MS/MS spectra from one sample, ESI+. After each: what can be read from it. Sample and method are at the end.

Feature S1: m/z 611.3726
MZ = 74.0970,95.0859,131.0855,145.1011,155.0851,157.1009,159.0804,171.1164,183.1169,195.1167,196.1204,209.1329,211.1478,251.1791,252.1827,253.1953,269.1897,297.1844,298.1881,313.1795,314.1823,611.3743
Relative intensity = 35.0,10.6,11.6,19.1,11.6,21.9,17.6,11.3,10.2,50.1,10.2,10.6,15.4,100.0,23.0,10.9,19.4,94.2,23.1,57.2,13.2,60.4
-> Small ions: 159.0804 C11H11O+, 95.0859 C7H11+, 74.0970 C4H12N+. No formula scored well. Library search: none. tR 5.9 min.

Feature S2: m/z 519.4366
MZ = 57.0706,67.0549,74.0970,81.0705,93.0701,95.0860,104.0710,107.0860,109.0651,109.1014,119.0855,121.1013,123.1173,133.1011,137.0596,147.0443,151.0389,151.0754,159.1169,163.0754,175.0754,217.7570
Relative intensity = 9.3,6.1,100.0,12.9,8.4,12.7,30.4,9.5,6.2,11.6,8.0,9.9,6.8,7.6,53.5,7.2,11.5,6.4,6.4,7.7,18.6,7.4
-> Small ions: 151.0389 C8H7O3+, 119.0855 C9H11+, 109.1014 C8H13+, 109.0651 C7H9O+, 107.0860 C8H11+, 104.0710 C4H10NO2+, 95.0860 C7H11+, 93.0701 C7H9+, 74.0970 C4H12N+. Tentative formulas, best first: C28H59N2O6+ (87% of fragment height). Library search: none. tR 5.9 min.

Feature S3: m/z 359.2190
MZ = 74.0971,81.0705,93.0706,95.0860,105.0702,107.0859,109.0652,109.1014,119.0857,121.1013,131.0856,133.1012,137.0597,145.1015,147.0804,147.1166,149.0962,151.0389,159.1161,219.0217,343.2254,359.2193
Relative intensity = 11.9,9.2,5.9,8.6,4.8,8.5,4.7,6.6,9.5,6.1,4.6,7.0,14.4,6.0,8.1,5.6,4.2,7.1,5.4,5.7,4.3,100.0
assignment = -,C6H9+,C7H9+,C7H11+,C8H9+,C8H11+,C7H9O+,C8H13+,C9H11+,-,-,-,C8H9O2+,-,C10H11O+,-,-,C8H7O3+,-,-,-,C20H32NaO4+ (precursor)
-> Tentative composition C20H32NaO4+. (p = 0.59). tR 5.9 min.

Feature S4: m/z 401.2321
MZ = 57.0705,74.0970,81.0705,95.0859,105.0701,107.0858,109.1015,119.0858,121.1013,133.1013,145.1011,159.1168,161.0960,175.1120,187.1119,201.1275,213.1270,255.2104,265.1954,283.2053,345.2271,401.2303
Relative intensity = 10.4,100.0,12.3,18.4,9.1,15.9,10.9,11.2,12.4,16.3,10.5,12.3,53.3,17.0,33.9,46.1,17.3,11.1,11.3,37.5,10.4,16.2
assignment = C4H9+,-,C6H9+,C7H11+,C8H9+,C8H11+,C8H13+,C9H11+,-,-,-,-,C11H13O+,C12H15O+,C13H15O+,C14H17O+,C15H17O+,C19H27+,C20H25+,C20H27O+,-,C24H33O5+ (precursor)
-> Composition C24H33O5+; not identified further. (p = 1.00). tR 6.0 min.

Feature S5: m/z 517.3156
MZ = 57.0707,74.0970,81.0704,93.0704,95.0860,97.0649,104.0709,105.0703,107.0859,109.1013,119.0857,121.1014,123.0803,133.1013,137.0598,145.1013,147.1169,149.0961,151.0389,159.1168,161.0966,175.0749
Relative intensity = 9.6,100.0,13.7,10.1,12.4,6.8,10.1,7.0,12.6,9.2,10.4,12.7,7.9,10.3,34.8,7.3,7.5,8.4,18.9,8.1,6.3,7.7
assignment = C4H9+,-,C6H9+,C7H9+,C7H11+,C6H9O+,-,C8H9+,C8H11+,C8H13+,C9H11+,-,C8H11O+,-,C8H9O2+,-,-,-,C8H7O3+,-,C11H13O+,C11H11O2+
-> Tentative composition C30H45O7+. (p = 0.82). tR 6.0 min.

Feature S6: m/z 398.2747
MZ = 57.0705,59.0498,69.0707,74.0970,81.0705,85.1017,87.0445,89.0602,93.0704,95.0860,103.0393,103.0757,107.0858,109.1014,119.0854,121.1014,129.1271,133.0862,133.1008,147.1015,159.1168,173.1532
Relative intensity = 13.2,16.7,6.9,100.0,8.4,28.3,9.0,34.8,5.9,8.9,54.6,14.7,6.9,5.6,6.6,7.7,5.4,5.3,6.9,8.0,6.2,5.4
assignment = C4H9+,C3H7O+,C5H9+,-,C6H9+,C6H13+,C4H7O2+,C4H9O2+,C7H9+,C7H11+,C4H7O3+,C5H11O2+,C8H11+,C8H13+,C9H11+,-,C8H17O+,-,-,C7H15O3+,-,C10H21O2+
-> Composition C18H40NO8+; not identified further. This scan alone may not settle the call. (p = 0.98). tR 6.0 min.

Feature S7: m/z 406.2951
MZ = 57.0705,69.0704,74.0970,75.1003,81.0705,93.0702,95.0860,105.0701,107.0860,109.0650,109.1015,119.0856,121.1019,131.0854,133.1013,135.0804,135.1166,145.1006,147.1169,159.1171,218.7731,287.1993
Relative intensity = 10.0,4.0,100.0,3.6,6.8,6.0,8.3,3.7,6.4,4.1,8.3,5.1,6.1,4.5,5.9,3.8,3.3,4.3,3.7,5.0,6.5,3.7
assignment = C4H9+,-,C4H12N+,-,C6H9+,C7H9+,C7H11+,-,C8H11+,C7H9O+,C8H13+,C9H11+,-,-,-,-,-,-,-,-,-,-
-> Tentative composition C24H40NO4+. Another ion of the same compound would help confirm this. (p = 0.57). tR 6.0 min.

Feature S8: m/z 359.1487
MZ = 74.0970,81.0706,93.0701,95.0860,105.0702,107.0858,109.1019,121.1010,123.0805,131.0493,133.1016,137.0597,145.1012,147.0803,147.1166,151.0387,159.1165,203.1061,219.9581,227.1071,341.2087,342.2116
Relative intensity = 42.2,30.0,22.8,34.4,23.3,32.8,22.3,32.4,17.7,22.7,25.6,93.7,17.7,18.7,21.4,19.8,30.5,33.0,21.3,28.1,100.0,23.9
assignment = -,C6H9+,C7H9+,C7H11+,C8H9+,C8H11+,C8H13+,-,C8H11O+,C9H7O+,-,C8H9O2+,-,C10H11O+,-,C8H7O3+,-,C13H15O2+,-,C15H15O2+,-,-
-> Tentative composition C20H23O6+. (p = 0.83). tR 6.0 min.

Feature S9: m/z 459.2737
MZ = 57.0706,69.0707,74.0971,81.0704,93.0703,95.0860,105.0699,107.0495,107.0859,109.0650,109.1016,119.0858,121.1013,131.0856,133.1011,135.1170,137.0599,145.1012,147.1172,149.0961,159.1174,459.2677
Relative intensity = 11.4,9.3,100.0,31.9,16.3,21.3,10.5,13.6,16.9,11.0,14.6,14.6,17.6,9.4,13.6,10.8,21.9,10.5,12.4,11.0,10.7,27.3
assignment = C4H9+,C5H9+,-,C6H9+,C7H9+,C7H11+,C8H9+,C7H7O+,C8H11+,C7H9O+,C8H13+,C9H11+,-,-,-,-,C8H9O2+,-,-,-,-,-
-> Tentative composition C27H39O6+. This spectrum alone may not be enough to confirm it. (p = 0.75). tR 6.0 min.

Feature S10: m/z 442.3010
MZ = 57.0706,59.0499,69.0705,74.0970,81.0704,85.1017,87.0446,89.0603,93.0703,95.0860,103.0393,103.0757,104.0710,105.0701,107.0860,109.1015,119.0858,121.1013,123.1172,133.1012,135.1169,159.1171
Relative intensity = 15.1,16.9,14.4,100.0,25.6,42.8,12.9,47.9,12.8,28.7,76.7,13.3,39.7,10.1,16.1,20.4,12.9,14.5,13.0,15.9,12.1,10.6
assignment = C4H9+,C3H7O+,C5H9+,-,C6H9+,C6H13+,C4H7O2+,C4H9O2+,C7H9+,C7H11+,C4H7O3+,C5H11O2+,-,C8H9+,C8H11+,C8H13+,C9H11+,-,-,-,-,-
-> Composition C20H44NO9+; not identified further. This scan alone may not settle the call. (p = 0.97). tR 6.1 min.

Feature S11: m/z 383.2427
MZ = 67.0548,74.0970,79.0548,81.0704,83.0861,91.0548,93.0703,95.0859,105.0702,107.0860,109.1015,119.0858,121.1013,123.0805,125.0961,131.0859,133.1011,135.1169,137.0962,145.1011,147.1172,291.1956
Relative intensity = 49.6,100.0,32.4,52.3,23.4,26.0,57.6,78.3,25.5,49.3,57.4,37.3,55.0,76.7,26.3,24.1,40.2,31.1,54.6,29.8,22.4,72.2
assignment = C5H7+,-,C6H7+,C6H9+,C6H11+,C7H7+,C7H9+,C7H11+,C8H9+,C8H11+,C8H13+,C9H11+,-,C8H11O+,C8H13O+,-,-,-,C9H13O+,-,-,C18H27O3+ loss of C3H8O3
-> Likely formula C21H34O6 ([M+H]+, ion C21H35O6+). (p = 0.73). tR 6.1 min.

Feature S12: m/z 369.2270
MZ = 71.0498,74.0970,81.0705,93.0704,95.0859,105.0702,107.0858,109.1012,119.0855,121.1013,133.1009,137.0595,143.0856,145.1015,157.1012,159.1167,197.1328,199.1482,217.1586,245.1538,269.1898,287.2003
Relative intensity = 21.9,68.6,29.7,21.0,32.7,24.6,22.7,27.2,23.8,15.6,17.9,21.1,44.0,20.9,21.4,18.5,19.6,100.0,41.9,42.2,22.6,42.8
assignment = C4H7O+,-,C6H9+,C7H9+,C7H11+,C8H9+,C8H11+,C8H13+,C9H11+,-,-,C8H9O2+,C11H11+,-,-,-,C15H17+,C15H19+,C15H21O+,-,C19H25O+,C19H27O2+ loss of CH6O4
-> Tentative composition C20H33O6+. (p = 0.90). tR 6.1 min.
Possible structures for C20H32O6 [M+H]+ (probability): 0.14 Rhomotoxin, CC1(O)CC23CC(O)C4(O)C(C5OC5C4(C)C)C(C)(O)C2CCC1C3O; 0.86 not listed

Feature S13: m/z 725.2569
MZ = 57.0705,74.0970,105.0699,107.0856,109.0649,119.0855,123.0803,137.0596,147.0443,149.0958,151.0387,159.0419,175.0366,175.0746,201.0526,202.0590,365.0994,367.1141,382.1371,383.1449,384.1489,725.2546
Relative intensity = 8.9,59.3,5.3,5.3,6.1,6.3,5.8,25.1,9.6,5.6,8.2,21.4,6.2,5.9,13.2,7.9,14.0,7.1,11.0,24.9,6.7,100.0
assignment = C4H9+,-,C8H9+,C8H11+,C7H9O+,C9H11+,C8H11O+,C8H9O2+,C9H7O2+,-,C8H7O3+,C8H8NaO2+,C8H8NaO3+,C11H11O2+,C10H10NaO3+,-,C19H18NaO6+,-,-,-,-,C39H42NaO12+ (precursor)
-> Likely formula C39H42O12 ([M+Na]+, ion C39H42NaO12+). Another ion of the same compound would help confirm this. (p = 0.92). tR 6.1 min.

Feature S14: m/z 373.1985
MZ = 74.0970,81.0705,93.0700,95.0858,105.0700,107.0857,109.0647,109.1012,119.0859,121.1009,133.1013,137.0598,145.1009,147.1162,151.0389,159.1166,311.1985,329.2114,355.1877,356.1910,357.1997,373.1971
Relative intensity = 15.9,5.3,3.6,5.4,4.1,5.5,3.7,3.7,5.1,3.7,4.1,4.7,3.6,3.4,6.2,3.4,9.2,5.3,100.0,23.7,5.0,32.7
assignment = -,C6H9+,-,C7H11+,C8H9+,C8H11+,-,-,C9H11+,-,-,C8H9O2+,-,-,C8H7O3+,-,C19H28NaO2+ loss of CH2O3,-,C20H28NaO4+ loss of H2O,-,-,C20H30NaO5+ (precursor)
-> Likely formula C20H30O5 ([M+Na]+, ion C20H30NaO5+). (p = 0.73). tR 6.1 min.

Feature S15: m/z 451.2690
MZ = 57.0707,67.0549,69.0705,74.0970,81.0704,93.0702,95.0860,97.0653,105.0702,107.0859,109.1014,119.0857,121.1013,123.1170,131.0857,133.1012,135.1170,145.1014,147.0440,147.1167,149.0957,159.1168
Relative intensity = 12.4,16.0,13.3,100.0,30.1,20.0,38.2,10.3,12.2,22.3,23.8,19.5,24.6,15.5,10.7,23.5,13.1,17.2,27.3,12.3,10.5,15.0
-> Small ions: 119.0857 C9H11+, 109.1014 C8H13+, 107.0859 C8H11+, 105.0702 C8H9+, 97.0653 C6H9O+, 95.0860 C7H11+, 93.0702 C7H9+, 81.0704 C6H9+. No formula scored well. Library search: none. tR 6.1 min.

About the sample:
Source given for the study: environmental samples
Mass spectrometer: Q Exactive HF
Preparation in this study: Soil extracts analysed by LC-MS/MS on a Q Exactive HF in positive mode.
Material: forest soil
Method: positive mode LC-MS/MS, Q Exactive HF
Setting: forest
Title: Tuebingen Forest Soil Meta-Metabolome
Accession: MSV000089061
